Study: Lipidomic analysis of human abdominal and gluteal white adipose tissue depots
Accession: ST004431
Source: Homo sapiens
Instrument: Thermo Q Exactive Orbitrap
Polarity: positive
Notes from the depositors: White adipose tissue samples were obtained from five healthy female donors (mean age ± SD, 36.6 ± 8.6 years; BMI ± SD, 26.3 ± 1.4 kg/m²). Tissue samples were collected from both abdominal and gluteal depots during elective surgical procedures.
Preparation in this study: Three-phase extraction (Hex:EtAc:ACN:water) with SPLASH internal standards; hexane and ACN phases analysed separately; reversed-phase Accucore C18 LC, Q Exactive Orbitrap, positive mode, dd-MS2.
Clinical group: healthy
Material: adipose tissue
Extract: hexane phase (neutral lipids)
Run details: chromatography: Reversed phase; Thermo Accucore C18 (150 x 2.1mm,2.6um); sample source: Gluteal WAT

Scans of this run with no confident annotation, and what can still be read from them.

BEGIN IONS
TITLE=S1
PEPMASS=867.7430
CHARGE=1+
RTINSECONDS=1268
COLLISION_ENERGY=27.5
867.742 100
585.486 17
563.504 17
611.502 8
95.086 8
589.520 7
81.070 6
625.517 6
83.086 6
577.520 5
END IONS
Ion formula probably C54H100NaO6+.
Peaks: 867.742 C54H100NaO6+ (precursor); 611.502 C38H68NaO4+; 589.520 C36H70NaO4+; 585.486 C36H66NaO4+; 95.086 C7H11+; 83.086 C6H11+; 81.070 C6H9+

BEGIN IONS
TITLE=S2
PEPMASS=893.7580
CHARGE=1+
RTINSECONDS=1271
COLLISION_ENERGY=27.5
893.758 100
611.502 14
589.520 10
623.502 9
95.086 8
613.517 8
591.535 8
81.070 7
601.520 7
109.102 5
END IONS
The ion is C56H102NaO6+. Class: Glycerolipids.
Peaks: 893.758 C56H102NaO6+ (precursor); 591.535 C36H72NaO4+; 109.102 C8H13+; 95.086 C7H11+; 81.070 C6H9+

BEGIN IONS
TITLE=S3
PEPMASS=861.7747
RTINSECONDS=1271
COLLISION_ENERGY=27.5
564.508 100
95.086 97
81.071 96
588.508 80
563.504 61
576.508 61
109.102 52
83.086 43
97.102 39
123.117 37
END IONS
The ion is C54H102NO6+. What was isolated is the M+1 isotope of that ion.

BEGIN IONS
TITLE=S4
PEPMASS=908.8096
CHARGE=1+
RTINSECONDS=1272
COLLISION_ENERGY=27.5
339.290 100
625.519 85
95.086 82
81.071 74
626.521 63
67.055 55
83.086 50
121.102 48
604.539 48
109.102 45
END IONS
Ion formula probably C59H106NO5+. Another ion of the same compound would help confirm this.
Peaks: 109.102 C8H13+; 95.086 C7H11+; 83.086 C6H11+; 81.071 C6H9+; 67.055 C5H7+

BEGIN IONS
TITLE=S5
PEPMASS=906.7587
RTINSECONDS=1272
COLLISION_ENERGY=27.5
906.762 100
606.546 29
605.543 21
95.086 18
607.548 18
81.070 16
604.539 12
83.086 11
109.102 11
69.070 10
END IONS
Ion formula probably C57H102NaO6+. Class: Glycerolipids. What was isolated is the M+1 isotope of that ion.

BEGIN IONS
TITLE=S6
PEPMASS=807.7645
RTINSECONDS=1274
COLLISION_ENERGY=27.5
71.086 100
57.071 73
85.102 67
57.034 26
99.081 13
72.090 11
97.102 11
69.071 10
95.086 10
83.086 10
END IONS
Ion formula probably C51H100NO5+.

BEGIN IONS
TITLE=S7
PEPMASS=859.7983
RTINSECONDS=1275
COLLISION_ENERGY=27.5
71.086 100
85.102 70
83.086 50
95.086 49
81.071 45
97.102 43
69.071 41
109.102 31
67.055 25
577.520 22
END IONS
Low-mass fragments fit 109.102 C8H13+, 97.102 C7H13+, 95.086 C7H11+, 85.102 C6H13+, 83.086 C6H11+, 81.071 C6H9+, 71.086 C5H11+, 69.071 C5H9+, 67.055 C5H7+. No confident formula. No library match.

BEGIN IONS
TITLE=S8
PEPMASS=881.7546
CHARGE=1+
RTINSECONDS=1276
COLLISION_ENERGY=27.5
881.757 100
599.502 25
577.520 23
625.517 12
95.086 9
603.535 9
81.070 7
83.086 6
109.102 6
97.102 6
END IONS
The ion is C55H102NaO6+.
Peaks: 881.757 C55H102NaO6+ (precursor); 603.535 C37H72NaO4+; 109.102 C8H13+; 97.102 C7H13+; 95.086 C7H11+; 83.086 C6H11+; 81.070 C6H9+

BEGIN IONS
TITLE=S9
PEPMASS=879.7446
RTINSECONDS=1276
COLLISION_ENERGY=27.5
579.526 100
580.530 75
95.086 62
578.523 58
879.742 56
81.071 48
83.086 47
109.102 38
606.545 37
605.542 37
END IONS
The ion is C55H100NaO6+. A better scan would help confirm this. The spectrum may be mixed.

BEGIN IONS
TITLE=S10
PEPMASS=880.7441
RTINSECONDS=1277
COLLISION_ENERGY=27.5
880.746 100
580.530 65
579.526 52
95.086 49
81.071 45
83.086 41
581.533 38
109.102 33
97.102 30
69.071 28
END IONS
The ion is C55H100NaO6+. What was isolated is the M+1 isotope of that ion.

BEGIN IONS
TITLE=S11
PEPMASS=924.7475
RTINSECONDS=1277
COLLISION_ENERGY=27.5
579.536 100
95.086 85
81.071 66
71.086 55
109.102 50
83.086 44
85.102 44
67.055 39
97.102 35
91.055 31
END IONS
Low-mass fragments fit 109.102 C8H13+, 97.102 C7H13+, 95.086 C7H11+, 91.055 C7H7+, 85.102 C6H13+, 83.086 C6H11+, 81.071 C6H9+, 71.086 C5H11+, 67.055 C5H7+. No confident formula. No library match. The spectrum may be mixed.

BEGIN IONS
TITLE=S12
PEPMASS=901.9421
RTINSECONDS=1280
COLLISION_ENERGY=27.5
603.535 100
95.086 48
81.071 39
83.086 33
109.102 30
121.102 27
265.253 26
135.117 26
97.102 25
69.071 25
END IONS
Low-mass fragments fit 109.102 C8H13+, 97.102 C7H13+, 95.086 C7H11+, 83.086 C6H11+, 81.071 C6H9+, 69.071 C5H9+. No confident formula. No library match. The spectrum may be mixed.

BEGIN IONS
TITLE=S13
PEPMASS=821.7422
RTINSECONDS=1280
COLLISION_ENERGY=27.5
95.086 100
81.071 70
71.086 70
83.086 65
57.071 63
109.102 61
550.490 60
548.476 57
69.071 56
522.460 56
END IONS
Ion formula probably C51H98NO6+.

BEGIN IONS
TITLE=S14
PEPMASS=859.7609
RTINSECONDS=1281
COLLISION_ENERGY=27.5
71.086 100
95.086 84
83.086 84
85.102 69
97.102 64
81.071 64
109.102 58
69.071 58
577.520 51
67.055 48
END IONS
Low-mass fragments fit 109.102 C8H13+, 97.102 C7H13+, 95.086 C7H11+, 85.102 C6H13+, 83.086 C6H11+, 81.071 C6H9+, 71.086 C5H11+, 69.071 C5H9+, 67.055 C5H7+. No confident formula. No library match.

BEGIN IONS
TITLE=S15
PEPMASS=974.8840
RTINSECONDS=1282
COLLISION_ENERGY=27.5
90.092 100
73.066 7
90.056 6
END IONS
Low-mass fragments fit 90.092 C4H12NO+, 90.056 C3H8NO2+, 73.066 C4H9O+. No confident formula. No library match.

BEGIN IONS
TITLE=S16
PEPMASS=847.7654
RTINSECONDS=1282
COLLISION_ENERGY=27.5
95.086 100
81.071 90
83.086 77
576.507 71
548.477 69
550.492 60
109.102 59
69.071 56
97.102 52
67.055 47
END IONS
Low-mass fragments fit 109.102 C8H13+, 97.102 C7H13+, 95.086 C7H11+, 83.086 C6H11+, 81.071 C6H9+, 69.071 C5H9+, 67.055 C5H7+. No confident formula. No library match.

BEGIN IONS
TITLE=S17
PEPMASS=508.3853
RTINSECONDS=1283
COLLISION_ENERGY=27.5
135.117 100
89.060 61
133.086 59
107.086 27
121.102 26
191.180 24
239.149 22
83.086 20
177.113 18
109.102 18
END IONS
C26H54NO8+; most likely C26H50O8 as [M+NH4]+. No structure assigned.
Peaks: 239.149 C10H23O6+; 191.180 C14H23+; 177.113 C8H17O4+; 133.086 C6H13O3+; 109.102 C8H13+; 107.086 C8H11+; 89.060 C4H9O2+; 83.086 C6H11+

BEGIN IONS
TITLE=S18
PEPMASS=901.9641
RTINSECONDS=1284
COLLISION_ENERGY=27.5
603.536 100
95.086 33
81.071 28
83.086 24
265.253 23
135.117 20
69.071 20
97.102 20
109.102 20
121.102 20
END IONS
Low-mass fragments fit 109.102 C8H13+, 97.102 C7H13+, 95.086 C7H11+, 83.086 C6H11+, 81.071 C6H9+, 69.071 C5H9+. No confident formula. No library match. The spectrum may be mixed.

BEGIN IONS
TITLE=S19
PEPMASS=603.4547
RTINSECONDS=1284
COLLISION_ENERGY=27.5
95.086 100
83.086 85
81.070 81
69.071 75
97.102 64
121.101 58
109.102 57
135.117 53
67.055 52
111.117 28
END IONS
Low-mass fragments fit 111.117 C8H15+, 109.102 C8H13+, 97.102 C7H13+, 95.086 C7H11+, 83.086 C6H11+, 81.070 C6H9+, 69.071 C5H9+, 67.055 C5H7+. No confident formula. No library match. The spectrum may be mixed.

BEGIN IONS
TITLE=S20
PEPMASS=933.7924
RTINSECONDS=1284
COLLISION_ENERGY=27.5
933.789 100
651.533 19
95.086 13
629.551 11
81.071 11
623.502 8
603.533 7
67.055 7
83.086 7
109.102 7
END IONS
The ion is C59H106NaO6+. Another ion of the same compound would help confirm this.
Peaks: 933.789 C59H106NaO6+ (precursor); 623.502 C39H68NaO4+; 603.533 C37H72NaO4+; 109.102 C8H13+; 95.086 C7H11+; 83.086 C6H11+; 81.071 C6H9+; 67.055 C5H7+

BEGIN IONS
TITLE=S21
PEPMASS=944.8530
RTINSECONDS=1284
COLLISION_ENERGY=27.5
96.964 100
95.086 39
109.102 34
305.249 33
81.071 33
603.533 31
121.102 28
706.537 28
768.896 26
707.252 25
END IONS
Ion formula probably C60H112NO6+. What was isolated is the M+2 isotope of that ion.

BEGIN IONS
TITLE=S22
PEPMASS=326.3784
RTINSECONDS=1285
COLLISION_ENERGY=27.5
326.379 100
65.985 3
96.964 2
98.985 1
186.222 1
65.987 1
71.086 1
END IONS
Ion formula probably C22H48N+.

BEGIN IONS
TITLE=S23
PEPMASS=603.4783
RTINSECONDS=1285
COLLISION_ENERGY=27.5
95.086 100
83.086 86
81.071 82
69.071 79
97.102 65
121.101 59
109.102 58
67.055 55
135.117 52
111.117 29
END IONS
Tentative formulas, best first: C41H63O3+ (90% of fragment height). Under C41H63O3+: peaks explained: 111.117 C8H15+, 109.102 C8H13+, 97.102 C7H13+, 95.086 C7H11+, 83.086 C6H11+, 81.071 C6H9+, 69.071 C5H9+, 67.055 C5H7+. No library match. The spectrum may be mixed.

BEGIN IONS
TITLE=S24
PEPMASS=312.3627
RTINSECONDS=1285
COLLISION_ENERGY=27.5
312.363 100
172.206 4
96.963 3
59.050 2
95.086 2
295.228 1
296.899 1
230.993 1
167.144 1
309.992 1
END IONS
Ion formula probably C21H46N+.

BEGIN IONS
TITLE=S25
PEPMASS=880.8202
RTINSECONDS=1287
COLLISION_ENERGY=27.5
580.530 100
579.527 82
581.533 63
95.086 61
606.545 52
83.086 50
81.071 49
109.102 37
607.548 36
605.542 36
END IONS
Low-mass fragments fit 109.102 C8H13+, 95.086 C7H11+, 83.086 C6H11+, 81.071 C6H9+. No confident formula. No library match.

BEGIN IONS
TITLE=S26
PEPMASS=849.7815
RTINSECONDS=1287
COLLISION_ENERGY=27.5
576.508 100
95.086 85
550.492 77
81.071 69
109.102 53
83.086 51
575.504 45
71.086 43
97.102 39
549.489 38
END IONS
Low-mass fragments fit 109.102 C8H13+, 97.102 C7H13+, 95.086 C7H11+, 83.086 C6H11+, 81.071 C6H9+, 71.086 C5H11+. No confident formula. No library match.

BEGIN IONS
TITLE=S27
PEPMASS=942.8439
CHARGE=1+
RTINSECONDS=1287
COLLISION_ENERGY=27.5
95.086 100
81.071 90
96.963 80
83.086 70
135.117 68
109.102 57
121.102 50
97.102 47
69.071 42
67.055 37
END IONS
Ion formula probably C60H110NO6+.

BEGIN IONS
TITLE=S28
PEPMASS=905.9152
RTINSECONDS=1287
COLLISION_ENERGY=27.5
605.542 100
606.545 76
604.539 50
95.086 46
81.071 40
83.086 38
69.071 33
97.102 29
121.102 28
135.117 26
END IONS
Low-mass fragments fit 97.102 C7H13+, 95.086 C7H11+, 83.086 C6H11+, 81.071 C6H9+, 69.071 C5H9+. No confident formula. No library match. The spectrum may be mixed.

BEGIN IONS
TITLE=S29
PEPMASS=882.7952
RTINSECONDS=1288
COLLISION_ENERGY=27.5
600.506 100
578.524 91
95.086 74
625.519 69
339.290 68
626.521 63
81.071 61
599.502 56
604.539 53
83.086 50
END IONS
Low-mass fragments fit 95.086 C7H11+, 83.086 C6H11+, 81.071 C6H9+. No confident formula. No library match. The spectrum may be mixed.

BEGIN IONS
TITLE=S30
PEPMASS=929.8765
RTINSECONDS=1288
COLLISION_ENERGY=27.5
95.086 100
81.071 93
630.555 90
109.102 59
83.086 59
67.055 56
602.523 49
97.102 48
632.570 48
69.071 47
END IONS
Low-mass fragments fit 109.102 C8H13+, 97.102 C7H13+, 95.086 C7H11+, 83.086 C6H11+, 81.071 C6H9+, 69.071 C5H9+, 67.055 C5H7+. No confident formula. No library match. The spectrum may be mixed.

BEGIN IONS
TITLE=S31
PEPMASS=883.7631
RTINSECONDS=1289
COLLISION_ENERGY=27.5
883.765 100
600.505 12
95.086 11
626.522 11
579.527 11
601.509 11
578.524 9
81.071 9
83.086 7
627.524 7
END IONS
Ion formula probably C55H102NaO6+. What was isolated is the M+2 isotope of that ion.

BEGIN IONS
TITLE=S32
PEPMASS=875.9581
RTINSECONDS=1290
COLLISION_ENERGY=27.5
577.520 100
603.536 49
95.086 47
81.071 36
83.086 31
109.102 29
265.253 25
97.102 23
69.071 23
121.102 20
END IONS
Low-mass fragments fit 109.102 C8H13+, 97.102 C7H13+, 95.086 C7H11+, 83.086 C6H11+, 81.071 C6H9+, 69.071 C5H9+. No confident formula. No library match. The spectrum may be mixed.

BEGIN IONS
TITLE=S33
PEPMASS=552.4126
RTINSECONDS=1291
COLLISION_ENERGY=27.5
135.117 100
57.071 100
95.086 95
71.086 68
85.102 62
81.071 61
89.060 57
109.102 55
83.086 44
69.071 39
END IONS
Low-mass fragments fit 109.102 C8H13+, 95.086 C7H11+, 89.060 C4H9O2+, 85.102 C6H13+, 83.086 C6H11+, 81.071 C6H9+, 71.086 C5H11+, 69.071 C5H9+. No confident formula. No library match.

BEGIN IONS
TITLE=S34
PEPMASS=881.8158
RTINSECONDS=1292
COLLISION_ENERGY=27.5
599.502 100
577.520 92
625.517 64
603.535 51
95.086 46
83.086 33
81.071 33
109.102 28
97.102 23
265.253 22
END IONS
Low-mass fragments fit 109.102 C8H13+, 97.102 C7H13+, 95.086 C7H11+, 83.086 C6H11+, 81.071 C6H9+. No confident formula. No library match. The spectrum may be mixed.
